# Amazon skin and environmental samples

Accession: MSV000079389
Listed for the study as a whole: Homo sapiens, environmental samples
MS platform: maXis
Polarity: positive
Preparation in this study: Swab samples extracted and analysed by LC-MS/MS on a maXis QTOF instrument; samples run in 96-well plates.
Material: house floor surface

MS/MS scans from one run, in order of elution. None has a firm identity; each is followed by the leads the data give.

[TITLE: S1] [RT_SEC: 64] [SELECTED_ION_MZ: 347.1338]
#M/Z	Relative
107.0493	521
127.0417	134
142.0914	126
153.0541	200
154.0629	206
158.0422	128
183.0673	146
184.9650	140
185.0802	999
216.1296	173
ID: Best ion formula, uncertain: C15H23O9+. A better scan would help confirm this.

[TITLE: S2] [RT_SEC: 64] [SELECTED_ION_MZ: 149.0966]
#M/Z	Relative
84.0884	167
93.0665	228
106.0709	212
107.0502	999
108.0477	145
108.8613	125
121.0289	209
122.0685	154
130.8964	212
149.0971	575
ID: Likely formula C10H12O ([M+H]+, ion C10H13O+).

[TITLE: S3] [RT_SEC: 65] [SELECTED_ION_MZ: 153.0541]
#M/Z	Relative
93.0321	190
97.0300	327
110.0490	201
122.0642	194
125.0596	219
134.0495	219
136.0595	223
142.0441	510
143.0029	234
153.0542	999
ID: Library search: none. Formula: undetermined. Mass differences fit CO to 125.0596, HNCO to 110.0490, C2H4O2 to 93.0321.

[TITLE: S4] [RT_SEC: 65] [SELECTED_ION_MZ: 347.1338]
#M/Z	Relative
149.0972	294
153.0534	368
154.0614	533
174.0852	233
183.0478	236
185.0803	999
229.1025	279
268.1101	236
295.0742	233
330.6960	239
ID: Best ion formula, uncertain: C15H23O9+. A better scan would help confirm this. Much of the strong signal is not assigned to this ion.

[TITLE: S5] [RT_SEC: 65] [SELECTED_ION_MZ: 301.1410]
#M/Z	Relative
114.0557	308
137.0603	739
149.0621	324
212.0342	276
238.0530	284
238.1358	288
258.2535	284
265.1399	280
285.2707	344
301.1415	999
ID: Best ion formula, uncertain: C16H22NaO4+. A better scan would help confirm this. Much of the strong signal is not assigned to this ion.

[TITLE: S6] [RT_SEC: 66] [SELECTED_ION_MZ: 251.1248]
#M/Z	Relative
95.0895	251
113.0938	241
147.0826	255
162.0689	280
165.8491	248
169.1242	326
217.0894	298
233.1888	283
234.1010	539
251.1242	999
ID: Best ion formula, uncertain: C12H20NaO4+. A better scan would help confirm this. Much of the strong signal is not assigned to this ion.

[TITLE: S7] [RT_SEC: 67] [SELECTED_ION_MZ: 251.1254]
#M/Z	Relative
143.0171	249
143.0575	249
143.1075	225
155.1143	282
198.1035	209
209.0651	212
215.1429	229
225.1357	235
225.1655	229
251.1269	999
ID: Best ion formula, uncertain: C12H20NaO4+. A better scan would help confirm this. Much of the strong signal is not assigned to this ion.

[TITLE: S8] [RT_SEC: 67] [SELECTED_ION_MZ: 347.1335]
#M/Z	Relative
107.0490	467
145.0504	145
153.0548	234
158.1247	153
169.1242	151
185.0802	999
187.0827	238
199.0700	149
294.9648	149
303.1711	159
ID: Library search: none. Formula: undetermined. Mass differences fit C6H10O5 to 185.0802.

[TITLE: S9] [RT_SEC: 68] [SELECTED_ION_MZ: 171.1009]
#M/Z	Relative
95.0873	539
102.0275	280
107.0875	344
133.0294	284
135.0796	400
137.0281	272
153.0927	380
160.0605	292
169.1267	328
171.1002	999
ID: Best ion formula, uncertain: C9H15O3+. Much of the strong signal is not assigned to this ion.

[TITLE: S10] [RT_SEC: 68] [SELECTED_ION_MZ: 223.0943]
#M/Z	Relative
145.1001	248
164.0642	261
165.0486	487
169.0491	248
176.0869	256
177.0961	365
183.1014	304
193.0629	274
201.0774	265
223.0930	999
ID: Best ion formula, uncertain: C10H16NaO4+. A better scan would help confirm this. Much of the strong signal is not assigned to this ion.

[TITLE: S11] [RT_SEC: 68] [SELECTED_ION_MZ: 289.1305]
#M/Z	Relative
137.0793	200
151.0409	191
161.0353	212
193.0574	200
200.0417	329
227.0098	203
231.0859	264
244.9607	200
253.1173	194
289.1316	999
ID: Best ion formula, uncertain: C14H17N4O3+. A better scan would help confirm this.

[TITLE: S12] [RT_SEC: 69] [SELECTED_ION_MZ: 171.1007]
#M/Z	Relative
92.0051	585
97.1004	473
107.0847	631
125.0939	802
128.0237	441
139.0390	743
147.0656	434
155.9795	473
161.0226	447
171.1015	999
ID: Composition C9H15O3+; not identified further. A better scan would help confirm this. Much of the strong signal is not assigned to this ion.

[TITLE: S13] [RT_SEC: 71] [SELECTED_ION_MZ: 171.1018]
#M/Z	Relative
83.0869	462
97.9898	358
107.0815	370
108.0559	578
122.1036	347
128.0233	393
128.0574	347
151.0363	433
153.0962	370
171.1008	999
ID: Likely formula C9H14O3 ([M+H]+, ion C9H15O3+). Much of the strong signal is not assigned to this ion.

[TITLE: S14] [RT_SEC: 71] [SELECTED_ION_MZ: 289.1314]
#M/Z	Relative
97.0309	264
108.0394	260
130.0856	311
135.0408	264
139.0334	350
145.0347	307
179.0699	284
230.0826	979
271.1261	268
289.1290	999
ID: Best ion formula, uncertain: C14H17N4O3+. A better scan would help confirm this.

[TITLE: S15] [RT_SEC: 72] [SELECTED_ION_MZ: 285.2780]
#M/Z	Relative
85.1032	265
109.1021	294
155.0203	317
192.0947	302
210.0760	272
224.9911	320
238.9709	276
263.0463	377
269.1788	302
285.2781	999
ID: Best ion formula, uncertain: C18H37O2+. A better scan would help confirm this. Much of the strong signal is not assigned to this ion.

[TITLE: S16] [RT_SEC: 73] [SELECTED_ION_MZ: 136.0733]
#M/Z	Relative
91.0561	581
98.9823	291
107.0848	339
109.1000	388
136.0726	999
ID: Best ion formula, uncertain: C6H11NNaO+. A better scan would help confirm this. Much of the strong signal is not assigned to this ion.

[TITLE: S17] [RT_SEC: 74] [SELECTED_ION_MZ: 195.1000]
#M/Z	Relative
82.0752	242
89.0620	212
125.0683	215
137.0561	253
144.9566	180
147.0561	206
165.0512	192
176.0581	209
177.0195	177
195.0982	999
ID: Best ion formula, uncertain: C9H16NaO3+. This ion alone may not settle the call.

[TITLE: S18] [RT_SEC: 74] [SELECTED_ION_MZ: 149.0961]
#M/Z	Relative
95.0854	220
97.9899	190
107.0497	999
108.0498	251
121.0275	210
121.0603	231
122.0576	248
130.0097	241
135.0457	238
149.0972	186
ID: Likely formula C10H12O ([M+H]+, ion C10H13O+).

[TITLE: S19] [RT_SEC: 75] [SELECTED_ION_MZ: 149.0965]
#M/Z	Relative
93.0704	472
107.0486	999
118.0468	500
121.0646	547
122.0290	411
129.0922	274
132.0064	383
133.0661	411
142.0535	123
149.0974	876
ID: Fragment formulas: 121.0646 C8H9O+, 107.0486 C7H7O+. Likely formula C10H12O ([M+H]+, ion C10H13O+).

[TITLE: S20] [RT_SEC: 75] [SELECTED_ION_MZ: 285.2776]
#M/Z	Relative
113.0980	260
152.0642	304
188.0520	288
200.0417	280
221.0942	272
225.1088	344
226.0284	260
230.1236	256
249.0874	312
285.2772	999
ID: Best ion formula, uncertain: C18H37O2+. A better scan would help confirm this. Much of the strong signal is not assigned to this ion.

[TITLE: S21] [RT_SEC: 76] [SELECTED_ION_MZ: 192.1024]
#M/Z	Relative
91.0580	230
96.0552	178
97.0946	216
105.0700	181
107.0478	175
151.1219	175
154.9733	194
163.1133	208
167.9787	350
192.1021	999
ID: Best ion formula, uncertain: C11H14NO2+. Much of the strong signal is not assigned to this ion.

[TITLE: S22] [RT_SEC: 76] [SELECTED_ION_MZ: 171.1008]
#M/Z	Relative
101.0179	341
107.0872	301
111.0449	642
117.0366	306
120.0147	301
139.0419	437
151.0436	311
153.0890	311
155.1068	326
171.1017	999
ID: Composition C9H15O3+; not identified further. A better scan would help confirm this. Much of the strong signal is not assigned to this ion.

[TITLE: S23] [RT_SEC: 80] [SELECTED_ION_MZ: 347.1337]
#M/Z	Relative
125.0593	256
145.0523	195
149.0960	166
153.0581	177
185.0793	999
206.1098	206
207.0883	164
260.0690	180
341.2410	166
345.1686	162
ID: Fragment formulas: 149.0960 C10H13O+, 125.0593 C7H9O2+. Likely formula C15H22O9 ([M+H]+, ion C15H23O9+). Much of the strong signal is not assigned to this ion.

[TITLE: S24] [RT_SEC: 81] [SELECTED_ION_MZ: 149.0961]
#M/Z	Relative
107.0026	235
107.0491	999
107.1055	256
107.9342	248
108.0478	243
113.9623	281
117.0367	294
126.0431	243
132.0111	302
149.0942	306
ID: Likely formula C10H12O ([M+H]+, ion C10H13O+). Much of the strong signal is not assigned to this ion.

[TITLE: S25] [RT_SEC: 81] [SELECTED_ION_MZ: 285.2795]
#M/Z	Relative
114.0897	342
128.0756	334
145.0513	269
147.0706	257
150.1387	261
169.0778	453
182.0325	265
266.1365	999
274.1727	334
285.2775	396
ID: Best ion formula, uncertain: C18H37O2+. Much of the strong signal is not assigned to this ion.

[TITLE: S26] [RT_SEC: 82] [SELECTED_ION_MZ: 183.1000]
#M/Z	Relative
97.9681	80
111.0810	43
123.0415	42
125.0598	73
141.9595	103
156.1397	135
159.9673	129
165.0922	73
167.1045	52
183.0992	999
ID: Best ion formula, uncertain: C6H11N6O+. A better scan would help confirm this.

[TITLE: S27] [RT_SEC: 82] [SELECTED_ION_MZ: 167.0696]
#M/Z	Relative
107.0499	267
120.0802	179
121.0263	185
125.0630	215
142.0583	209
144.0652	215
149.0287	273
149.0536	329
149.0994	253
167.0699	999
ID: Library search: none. Formula: undetermined. Mass differences fit C2H6O to 121.0263. Fragments with one fitting formula: 107.0499 C7H7O+.

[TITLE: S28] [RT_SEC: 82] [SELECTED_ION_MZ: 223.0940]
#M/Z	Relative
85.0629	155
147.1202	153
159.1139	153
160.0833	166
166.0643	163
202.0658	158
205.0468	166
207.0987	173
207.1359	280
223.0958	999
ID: Best ion formula, uncertain: C10H16NaO4+. A better scan would help confirm this. Much of the strong signal is not assigned to this ion.

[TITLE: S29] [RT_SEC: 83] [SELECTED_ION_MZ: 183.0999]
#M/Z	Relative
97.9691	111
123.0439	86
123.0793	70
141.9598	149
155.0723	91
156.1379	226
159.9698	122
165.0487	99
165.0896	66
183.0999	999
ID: Best ion formula, uncertain: C6H11N6O+. A better scan would help confirm this.

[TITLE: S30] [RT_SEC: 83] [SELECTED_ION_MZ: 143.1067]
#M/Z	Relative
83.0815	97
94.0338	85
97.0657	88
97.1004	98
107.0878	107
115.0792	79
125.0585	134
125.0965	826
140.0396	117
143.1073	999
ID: Main product ions: 125.0965 C8H13O+, 97.1004 C7H13+. Likely formula C8H14O2 ([M+H]+, ion C8H15O2+).
Structure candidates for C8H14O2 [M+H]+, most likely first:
  gamma-Octanolactone, CCCCC1CCC(=O)O1: 14%
  CCCC1CCCC(=O)O1: 8%
  none of these: 78%

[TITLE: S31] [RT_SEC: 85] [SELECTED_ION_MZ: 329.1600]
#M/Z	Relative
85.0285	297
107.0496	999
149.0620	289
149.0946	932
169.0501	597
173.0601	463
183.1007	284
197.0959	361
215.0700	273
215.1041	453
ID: Peaks explained: 169.0501 C8H9O4+, 107.0496 C7H7O+. Likely formula C16H24O7 ([M+H]+, ion C16H25O7+).

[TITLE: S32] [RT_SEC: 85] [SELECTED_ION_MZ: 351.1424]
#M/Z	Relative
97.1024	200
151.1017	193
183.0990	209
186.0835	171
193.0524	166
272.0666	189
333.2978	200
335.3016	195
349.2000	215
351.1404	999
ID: Best ion formula, uncertain: C16H24NaO7+. This ion alone may not settle the call. Much of the strong signal is not assigned to this ion.

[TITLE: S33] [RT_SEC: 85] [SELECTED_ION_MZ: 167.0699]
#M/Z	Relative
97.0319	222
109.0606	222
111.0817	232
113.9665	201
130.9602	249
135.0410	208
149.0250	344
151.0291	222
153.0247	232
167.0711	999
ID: Best ion formula, uncertain: C9H11O3+. A better scan would help confirm this. Much of the strong signal is not assigned to this ion.

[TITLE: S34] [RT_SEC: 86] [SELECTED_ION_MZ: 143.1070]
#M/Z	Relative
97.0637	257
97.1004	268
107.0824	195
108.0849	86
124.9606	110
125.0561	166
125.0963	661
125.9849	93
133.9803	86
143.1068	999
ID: Composition C8H15O2+; not identified further. A better scan would help confirm this.
